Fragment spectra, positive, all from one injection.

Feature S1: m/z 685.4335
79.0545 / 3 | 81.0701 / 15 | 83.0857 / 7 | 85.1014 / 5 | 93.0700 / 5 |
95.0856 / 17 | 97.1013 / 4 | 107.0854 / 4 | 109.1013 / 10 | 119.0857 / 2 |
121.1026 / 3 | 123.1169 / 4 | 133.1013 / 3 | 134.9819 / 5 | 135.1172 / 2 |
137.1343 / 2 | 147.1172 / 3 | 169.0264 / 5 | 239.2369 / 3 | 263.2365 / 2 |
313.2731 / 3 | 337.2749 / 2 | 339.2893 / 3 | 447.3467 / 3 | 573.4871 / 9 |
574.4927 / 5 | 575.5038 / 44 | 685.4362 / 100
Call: Best ion formula, uncertain: C42H63NaO4P+. Another ion of the same compound would help confirm this. Estimated probability 0.80. RT = 352 s.
Annotated peaks: 685.4362 C42H63NaO4P+ precursor; 239.2369 C16H31O+; 147.1172 C11H15+; 135.1172 C10H15+; 134.9819 CH5NaO4P+; 133.1013 C10H13+; 123.1169 C9H15+; 119.0857 C9H11+; 109.1013 C8H13+; 107.0854 C8H11+; 97.1013 C7H13+; 95.0856 C7H11+; 93.0700 C7H9+; 85.1014 C6H13+; 83.0857 C6H11+; 81.0701 C6H9+; 79.0545 C6H7+

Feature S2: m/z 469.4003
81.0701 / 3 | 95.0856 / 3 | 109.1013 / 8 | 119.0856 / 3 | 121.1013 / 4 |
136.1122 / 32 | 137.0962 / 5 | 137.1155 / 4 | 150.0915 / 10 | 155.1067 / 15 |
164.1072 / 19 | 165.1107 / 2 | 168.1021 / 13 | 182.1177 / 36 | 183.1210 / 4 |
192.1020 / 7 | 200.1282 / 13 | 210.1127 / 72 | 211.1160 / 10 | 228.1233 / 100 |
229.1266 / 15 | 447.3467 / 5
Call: By mass alone: 136.1122 C9H14N+, 109.1013 C8H13+. Candidate ion formulas, none certain: C27H53N2O4+ (score 0.45, explains 82%). RT = 358 s

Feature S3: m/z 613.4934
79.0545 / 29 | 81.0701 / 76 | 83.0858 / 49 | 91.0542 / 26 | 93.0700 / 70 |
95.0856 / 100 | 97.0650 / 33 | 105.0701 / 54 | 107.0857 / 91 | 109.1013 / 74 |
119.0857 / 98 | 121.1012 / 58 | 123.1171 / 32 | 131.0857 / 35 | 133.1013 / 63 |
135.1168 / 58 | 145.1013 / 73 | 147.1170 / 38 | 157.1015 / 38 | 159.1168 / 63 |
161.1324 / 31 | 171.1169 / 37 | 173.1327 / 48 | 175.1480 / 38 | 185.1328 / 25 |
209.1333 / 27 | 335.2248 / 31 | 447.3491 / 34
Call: By mass alone: 173.1327 C13H17+, 171.1169 C13H15+, 161.1324 C12H17+, 159.1168 C12H15+, 157.1015 C12H13+, 147.1170 C11H15+, 145.1013 C11H13+, 135.1168 C10H15+, 133.1013 C10H13+, 131.0857 C10H11+, 123.1171 C9H15+, 121.1012 C9H13+, 119.0857 C9H11+, 109.1013 C8H13+, 107.0857 C8H11+, 105.0701 C8H9+, 95.0856 C7H11+, 93.0700 C7H9+, 91.0542 C7H7+, 83.0858 C6H11+, 81.0701 C6H9+, 79.0545 C6H7+. Candidate ion formulas, none certain: C38H65N2O4+ (score 0.19, explains 100%). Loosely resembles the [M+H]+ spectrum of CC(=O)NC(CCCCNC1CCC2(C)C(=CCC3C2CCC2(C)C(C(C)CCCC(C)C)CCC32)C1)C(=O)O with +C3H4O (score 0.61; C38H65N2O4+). RT = 360 s

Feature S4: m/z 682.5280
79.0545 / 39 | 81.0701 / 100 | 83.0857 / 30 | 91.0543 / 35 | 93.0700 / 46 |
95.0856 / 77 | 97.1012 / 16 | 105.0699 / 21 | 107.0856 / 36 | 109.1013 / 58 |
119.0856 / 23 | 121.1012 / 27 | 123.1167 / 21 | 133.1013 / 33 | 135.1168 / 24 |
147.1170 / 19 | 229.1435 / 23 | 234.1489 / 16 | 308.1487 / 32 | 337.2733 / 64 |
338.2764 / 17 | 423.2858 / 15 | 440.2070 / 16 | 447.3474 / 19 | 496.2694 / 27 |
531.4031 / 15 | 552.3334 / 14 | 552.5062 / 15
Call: By mass alone: 147.1170 C11H15+, 135.1168 C10H15+, 133.1013 C10H13+, 123.1167 C9H15+, 121.1012 C9H13+, 119.0856 C9H11+, 109.1013 C8H13+, 107.0856 C8H11+, 105.0699 C8H9+, 97.1012 C7H13+, 95.0856 C7H11+, 93.0700 C7H9+, 91.0543 C7H7+, 83.0857 C6H11+, 81.0701 C6H9+, 79.0545 C6H7+. Candidate ion formulas, none certain: C39H72NO8+ (score 0.33, explains 96%). RT = 364 s

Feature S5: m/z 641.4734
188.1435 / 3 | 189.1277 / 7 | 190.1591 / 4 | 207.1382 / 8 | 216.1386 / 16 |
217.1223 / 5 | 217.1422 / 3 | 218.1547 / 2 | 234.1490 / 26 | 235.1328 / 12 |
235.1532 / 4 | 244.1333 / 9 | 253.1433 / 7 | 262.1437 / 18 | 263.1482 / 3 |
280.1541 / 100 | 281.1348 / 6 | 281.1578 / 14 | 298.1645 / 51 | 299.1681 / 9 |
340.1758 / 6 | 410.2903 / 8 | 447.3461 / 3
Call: Best ion formula, uncertain: C35H65N2O8+. Estimated probability 0.67. RT = 353 s.
Annotated peaks: 410.2903 C23H40NO5+; 340.1758 C17H26NO6+; 298.1645 C15H24NO5+; 281.1348 C10H21N2O7+; 280.1541 C15H22NO4+; 262.1437 C15H20NO3+; 253.1433 C14H21O4+; 244.1333 C15H18NO2+; 235.1328 C14H19O3+; 234.1490 C14H20NO2+; 217.1223 C14H17O2+; 216.1386 C14H18NO+; 207.1382 C13H19O2+; 190.1591 C13H20N+; 189.1277 C13H17O+

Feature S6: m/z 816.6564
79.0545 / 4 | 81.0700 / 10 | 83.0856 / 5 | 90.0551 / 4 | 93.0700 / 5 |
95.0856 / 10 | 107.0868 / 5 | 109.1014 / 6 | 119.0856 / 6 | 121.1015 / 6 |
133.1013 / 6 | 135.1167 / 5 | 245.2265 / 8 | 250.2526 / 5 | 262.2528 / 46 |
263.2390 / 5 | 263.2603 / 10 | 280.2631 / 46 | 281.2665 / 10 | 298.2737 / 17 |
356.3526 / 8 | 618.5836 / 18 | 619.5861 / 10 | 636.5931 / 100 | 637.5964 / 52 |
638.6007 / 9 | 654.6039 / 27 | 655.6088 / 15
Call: C46H90NO10+; most likely C46H89NO10 as [M+H]+. No structure assigned. Estimated probability 0.85. RT = 366 s.
Annotated peaks: 654.6039 C40H80NO5+; 637.5964 C44H77O2+; 636.5931 C40H78NO4+; 618.5836 C40H76NO3+; 356.3526 C22H46NO2+; 298.2737 C18H36NO2+; 280.2631 C18H34NO+; 262.2528 C18H32N+; 250.2526 C17H32N+; 245.2265 C18H29+; 135.1167 C10H15+; 133.1013 C10H13+; 121.1015 C9H13+; 119.0856 C9H11+; 109.1014 C8H13+; 95.0856 C7H11+; 93.0700 C7H9+; 90.0551 C3H8NO2+; 83.0856 C6H11+; 81.0700 C6H9+; 79.0545 C6H7+

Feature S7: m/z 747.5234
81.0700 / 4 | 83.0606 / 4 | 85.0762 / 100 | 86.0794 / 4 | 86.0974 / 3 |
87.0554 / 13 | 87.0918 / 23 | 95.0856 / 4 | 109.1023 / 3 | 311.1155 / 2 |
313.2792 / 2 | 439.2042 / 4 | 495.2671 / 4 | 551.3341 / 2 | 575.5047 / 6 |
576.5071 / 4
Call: By mass alone: 87.0918 C4H11N2+, 87.0554 C3H7N2O+, 85.0762 C4H9N2+. RT = 356 s

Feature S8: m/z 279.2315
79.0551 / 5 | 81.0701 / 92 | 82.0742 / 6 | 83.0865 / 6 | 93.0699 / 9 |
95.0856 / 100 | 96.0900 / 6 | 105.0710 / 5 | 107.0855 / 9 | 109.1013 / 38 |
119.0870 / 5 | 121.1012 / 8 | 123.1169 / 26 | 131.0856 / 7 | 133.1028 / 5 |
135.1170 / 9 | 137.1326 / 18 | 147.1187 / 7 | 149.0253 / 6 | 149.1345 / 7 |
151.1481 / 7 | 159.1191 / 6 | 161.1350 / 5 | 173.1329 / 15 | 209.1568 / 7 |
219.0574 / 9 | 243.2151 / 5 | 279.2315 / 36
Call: Likely the lipid FA 18:3 (C18H30O2, [M+H]+). Estimated probability 0.83. RT = 364 s.
Annotated peaks: 279.2315 C18H31O2+ precursor; 151.1481 C11H19+; 137.1326 C10H17+; 135.1170 C10H15+; 131.0856 C10H11+; 123.1169 C9H15+; 121.1012 C9H13+; 109.1013 C8H13+; 107.0855 C8H11+; 95.0856 C7H11+; 93.0699 C7H9+; 83.0865 C6H11+; 81.0701 C6H9+; 79.0551 C6H7+

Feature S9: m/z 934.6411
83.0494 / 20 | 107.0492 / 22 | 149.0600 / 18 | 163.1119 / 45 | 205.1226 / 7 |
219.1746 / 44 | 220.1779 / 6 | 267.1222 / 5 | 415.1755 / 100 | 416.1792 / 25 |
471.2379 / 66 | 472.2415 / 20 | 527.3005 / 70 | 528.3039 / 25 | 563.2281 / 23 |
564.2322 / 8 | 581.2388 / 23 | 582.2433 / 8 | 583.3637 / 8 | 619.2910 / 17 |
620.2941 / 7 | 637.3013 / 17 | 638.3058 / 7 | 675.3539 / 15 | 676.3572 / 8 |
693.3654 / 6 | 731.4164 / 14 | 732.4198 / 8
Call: [M+NH4]+ of C56H84O10, probably CC(C)(C)c1cc(CCC(=O)OCC(CO)(COC(=O)CCc2cc(C(C)(C)C)c(O)c(C(C)(C)C)c2)COC(=O)CCc2cc(C(C)(C)C)c(O)c(C(C)(C)C)c2)cc(C(C)(C)C)c1O. Estimated probability 0.75. RT = 361 s.
Annotated peaks: 693.3654 C40H53O10+; 637.3013 C36H45O10+; 583.3637 C35H51O7+; 581.2388 C32H37O10+; 527.3005 C31H43O7+; 471.2379 C27H35O7+; 415.1755 C23H27O7+; 267.1222 C14H19O5+; 219.1746 C15H23O+ (*Cc1cc(C(C)(C)C)c(O)c(C(C)(C)C)c1); 205.1226 C13H17O2+; 163.1119 C11H15O+; 149.0600 C9H9O2+; 107.0492 C7H7O+ hydroxybenzyl; 83.0494 C5H7O+
Structure candidates for C56H84O10 [M+NH4]+, most likely first: CC(C)(C)c1cc(CCC(=O)OCC(CO)(COC(=O)CCc2cc(C(C)(C)C)c(O)c(C(C)(C)C)c2)COC(=O)CCc2cc(C(C)(C)C)c(O)c(C(C)(C)C)c2)cc(C(C)(C)C)c1O (0.75); something else (0.25)

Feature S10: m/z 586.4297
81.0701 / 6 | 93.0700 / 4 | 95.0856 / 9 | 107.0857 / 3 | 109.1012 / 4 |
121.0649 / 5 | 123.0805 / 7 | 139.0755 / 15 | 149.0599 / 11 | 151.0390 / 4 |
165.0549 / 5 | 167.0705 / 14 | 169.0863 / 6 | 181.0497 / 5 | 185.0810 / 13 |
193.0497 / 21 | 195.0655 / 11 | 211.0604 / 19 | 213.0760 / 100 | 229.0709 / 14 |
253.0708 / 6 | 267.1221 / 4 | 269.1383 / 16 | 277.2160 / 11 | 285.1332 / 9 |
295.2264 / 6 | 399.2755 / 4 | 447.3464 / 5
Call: Best ion formula, uncertain: C32H60NO8+. Estimated probability 0.59. RT = 365 s.
Annotated peaks: 399.2755 C22H39O6+; 295.2264 C18H31O3+; 285.1332 C14H21O6+; 277.2160 C18H29O2+; 269.1383 C14H21O5+; 267.1221 C14H19O5+; 253.0708 C12H13O6+; 229.0709 C10H13O6+; 213.0760 C10H13O5+; 211.0604 C10H11O5+; 195.0655 C10H11O4+; 193.0497 C10H9O4+; 185.0810 C9H13O4+; 181.0497 C9H9O4+; 169.0863 C9H13O3+; 167.0705 C9H11O3+; 165.0549 C9H9O3+; 151.0390 C8H7O3+; 149.0599 C9H9O2+; 139.0755 C8H11O2+; 123.0805 C8H11O+; 121.0649 C8H9O+; 95.0856 C7H11+; 93.0700 C7H9+; 81.0701 C6H9+

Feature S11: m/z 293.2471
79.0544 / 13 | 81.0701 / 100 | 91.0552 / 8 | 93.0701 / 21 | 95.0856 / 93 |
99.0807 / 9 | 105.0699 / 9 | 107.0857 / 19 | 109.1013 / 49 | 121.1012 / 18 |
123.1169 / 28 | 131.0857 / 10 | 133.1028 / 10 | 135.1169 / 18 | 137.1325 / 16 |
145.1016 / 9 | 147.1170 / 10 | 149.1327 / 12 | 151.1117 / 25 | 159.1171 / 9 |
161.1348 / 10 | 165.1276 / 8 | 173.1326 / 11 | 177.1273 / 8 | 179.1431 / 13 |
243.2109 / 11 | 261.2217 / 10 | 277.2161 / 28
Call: A weak lead: FA 18:3 methyl ester, C19H32O2, [M+H]+. Estimated probability 0.53. RT = 366 s.
Annotated peaks: 277.2161 C18H29O2+ (CH4 lost); 261.2217 C18H29O+ (CH4O lost); 243.2109 C18H27+ (CH6O2 lost); 179.1431 C12H19O+; 177.1273 C12H17O+; 165.1276 C11H17O+; 159.1171 C12H15+; 151.1117 C10H15O+; 149.1327 C11H17+; 147.1170 C11H15+; 145.1016 C11H13+; 137.1325 C10H17+; 135.1169 C10H15+; 131.0857 C10H11+; 123.1169 C9H15+; 121.1012 C9H13+; 109.1013 C8H13+; 107.0857 C8H11+; 105.0699 C8H9+; 99.0807 C6H11O+; 95.0856 C7H11+; 93.0701 C7H9+; 91.0552 C7H7+; 81.0701 C6H9+; 79.0544 C6H7+

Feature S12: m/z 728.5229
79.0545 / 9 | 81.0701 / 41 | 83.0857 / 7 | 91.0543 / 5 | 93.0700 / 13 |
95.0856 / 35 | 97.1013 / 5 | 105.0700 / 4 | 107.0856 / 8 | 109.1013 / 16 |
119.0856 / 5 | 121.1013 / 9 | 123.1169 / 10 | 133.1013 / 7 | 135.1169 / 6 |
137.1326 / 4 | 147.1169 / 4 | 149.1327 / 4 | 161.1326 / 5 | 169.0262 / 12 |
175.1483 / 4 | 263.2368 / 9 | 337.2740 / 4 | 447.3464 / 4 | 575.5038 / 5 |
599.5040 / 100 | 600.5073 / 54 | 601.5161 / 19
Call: Likely CCCCCC=CCC=CCCCCCCCC(=O)OCC(COP(=O)(O)OC)OC(=O)CCCCCCCC=CCC=CCCCCC or a close isomer (C40H71O8P, [M+NH4]+). Estimated probability 0.72. RT = 360 s.
Annotated peaks: 601.5161 C39H69O4+; 599.5040 C39H67O4+; 575.5038 C37H67O4+; 447.3464 C28H47O4+; 337.2740 C21H37O3+; 263.2368 C18H31O+; 175.1483 C13H19+; 169.0262 C4H10O5P+; 161.1326 C12H17+; 147.1169 C11H15+; 137.1326 C10H17+; 135.1169 C10H15+; 133.1013 C10H13+; 123.1169 C9H15+; 121.1013 C9H13+; 119.0856 C9H11+; 109.1013 C8H13+; 107.0856 C8H11+; 105.0700 C8H9+; 97.1013 C7H13+; 95.0856 C7H11+; 93.0700 C7H9+; 91.0543 C7H7+; 83.0857 C6H11+; 81.0701 C6H9+; 79.0545 C6H7+
Structure candidates for C40H71O8P [M+NH4]+, most likely first: CCCCCC=CCC=CCCCCCCCC(=O)OCC(COP(=O)(O)OC)OC(=O)CCCCCCCC=CCC=CCCCCC (0.72); CCC=CCC=CCC=CCCCCCCCCCC(=O)OC(COC(=O)CCCCCCCC=CCCCCCC)COP(=O)(O)OC (0.03); something else (0.25)

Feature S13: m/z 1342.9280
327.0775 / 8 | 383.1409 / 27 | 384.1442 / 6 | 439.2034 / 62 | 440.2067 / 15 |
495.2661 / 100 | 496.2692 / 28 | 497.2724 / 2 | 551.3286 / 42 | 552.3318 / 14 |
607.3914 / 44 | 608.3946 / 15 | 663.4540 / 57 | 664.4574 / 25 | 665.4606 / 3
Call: Best ion formula, uncertain: C84H130NO8P2+. Another ion of the same compound would help confirm this. RT = 353 s

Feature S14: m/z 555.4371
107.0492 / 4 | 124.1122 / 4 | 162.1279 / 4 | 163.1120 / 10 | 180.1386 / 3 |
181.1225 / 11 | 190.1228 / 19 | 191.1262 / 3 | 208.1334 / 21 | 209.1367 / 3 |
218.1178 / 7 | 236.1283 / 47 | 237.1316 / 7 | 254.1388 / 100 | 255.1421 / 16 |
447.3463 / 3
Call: Best ion formula, uncertain: C31H59N2O6+. Estimated probability 0.57. RT = 354 s.
Annotated peaks: 254.1388 C13H20NO4+; 236.1283 C13H18NO3+; 218.1178 C13H16NO2+; 208.1334 C12H18NO2+; 190.1228 C12H16NO+; 181.1225 C11H17O2+; 163.1120 C11H15O+; 162.1279 C11H16N+; 107.0492 C7H7O+

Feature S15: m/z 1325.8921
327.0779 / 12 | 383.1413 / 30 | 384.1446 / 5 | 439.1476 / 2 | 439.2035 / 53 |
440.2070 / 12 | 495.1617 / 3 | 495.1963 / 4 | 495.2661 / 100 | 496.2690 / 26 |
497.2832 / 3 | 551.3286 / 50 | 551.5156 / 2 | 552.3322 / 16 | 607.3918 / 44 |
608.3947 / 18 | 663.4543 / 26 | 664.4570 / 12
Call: Best ion formula, uncertain: C84H127O8P2+. Another ion of the same compound would help confirm this. RT = 355 s

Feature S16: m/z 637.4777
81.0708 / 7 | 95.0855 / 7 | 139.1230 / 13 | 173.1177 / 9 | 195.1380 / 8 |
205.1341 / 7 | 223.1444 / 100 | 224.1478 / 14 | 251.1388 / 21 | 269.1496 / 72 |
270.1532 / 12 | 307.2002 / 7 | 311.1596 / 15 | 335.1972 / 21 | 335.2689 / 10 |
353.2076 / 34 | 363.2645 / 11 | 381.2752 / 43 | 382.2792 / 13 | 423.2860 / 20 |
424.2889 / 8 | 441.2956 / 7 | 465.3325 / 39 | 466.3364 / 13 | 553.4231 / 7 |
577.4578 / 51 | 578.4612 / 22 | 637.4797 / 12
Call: Losses from the precursor: C2H4O2 to 577.4578. By mass alone: 139.1230 C8H15N2+, 95.0855 C7H11+, 81.0708 C6H9+. RT = 365 s

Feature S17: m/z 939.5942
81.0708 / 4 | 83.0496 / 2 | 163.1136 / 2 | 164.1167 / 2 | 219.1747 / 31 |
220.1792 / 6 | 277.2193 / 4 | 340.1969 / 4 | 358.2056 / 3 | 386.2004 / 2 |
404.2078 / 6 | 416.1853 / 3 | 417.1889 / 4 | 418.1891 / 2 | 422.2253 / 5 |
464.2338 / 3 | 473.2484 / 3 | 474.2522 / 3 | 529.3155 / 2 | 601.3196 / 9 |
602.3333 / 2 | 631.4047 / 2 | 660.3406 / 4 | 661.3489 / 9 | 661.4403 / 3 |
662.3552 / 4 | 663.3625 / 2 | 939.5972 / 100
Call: A weak lead: PI 42:6, C51H87O13P, [M+H]+. A better scan would help confirm this. Estimated probability 0.69. RT = 361 s.
Annotated peaks: 939.5972 C51H88O13P+ precursor; 663.3625 C36H56O9P+; 661.4403 C35H66O9P+; 474.2522 C27H39O5P+•; 422.2253 C30H30O2+•; 219.1747 C15H23O+; 83.0496 C5H7O+; 81.0708 C6H9+

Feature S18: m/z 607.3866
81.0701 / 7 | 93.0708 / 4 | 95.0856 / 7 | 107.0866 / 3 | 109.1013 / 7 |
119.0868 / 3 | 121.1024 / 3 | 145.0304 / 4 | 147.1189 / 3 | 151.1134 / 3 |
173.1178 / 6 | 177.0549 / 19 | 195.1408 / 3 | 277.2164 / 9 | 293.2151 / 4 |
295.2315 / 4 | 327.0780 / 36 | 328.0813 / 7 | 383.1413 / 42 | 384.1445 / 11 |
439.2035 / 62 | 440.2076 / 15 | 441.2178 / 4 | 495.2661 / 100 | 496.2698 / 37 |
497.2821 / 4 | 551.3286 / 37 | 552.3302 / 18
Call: C38H56O4P+; most likely C38H55O4P as [M+H]+. No structure assigned. Likely class: Organic phosphoric acids and derivatives. Estimated probability 0.82. RT = 355 s.
Annotated peaks: 551.3286 C34H48O4P+ (C4H8 lost); 497.2821 C30H42O4P+; 495.2661 C30H40O4P+; 439.2035 C26H32O4P+; 383.1413 C22H24O4P+; 327.0780 C18H16O4P+; 109.1013 C8H13+; 95.0856 C7H11+; 81.0701 C6H9+
Structure candidates for C38H55O4P [M+H]+, most likely first: CC(C)(C)c1ccc(OP(=O)(Oc2ccc(C(C)(C)C)cc2C(C)(C)C)Oc2ccc(C(C)(C)C)cc2C(C)(C)C)cc1 (in silico) (0.20); something else (0.80)

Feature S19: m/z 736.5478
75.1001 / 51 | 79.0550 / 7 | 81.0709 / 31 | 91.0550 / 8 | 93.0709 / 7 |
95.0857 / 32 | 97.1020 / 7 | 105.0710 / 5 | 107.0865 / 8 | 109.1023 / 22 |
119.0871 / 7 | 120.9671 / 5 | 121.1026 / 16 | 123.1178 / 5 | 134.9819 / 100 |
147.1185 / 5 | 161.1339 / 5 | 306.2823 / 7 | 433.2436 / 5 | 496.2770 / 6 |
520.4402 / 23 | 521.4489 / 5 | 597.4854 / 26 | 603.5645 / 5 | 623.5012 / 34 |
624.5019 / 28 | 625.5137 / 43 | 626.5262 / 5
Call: By mass alone: 123.1178 C9H15+, 109.1023 C8H13+, 107.0865 C8H11+, 97.1020 C7H13+, 95.0857 C7H11+, 93.0709 C7H9+, 91.0550 C7H7+, 81.0709 C6H9+, 79.0550 C6H7+. RT = 353 s

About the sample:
Source: Zea mays
Instrument: Q-Exactive
Preparation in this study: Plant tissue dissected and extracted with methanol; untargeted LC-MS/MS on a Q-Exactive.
Treatment: untreated control
Material: corn plant tissue
Extract: methanol
Project: Corn-Bacillus Interaction V
Keywords: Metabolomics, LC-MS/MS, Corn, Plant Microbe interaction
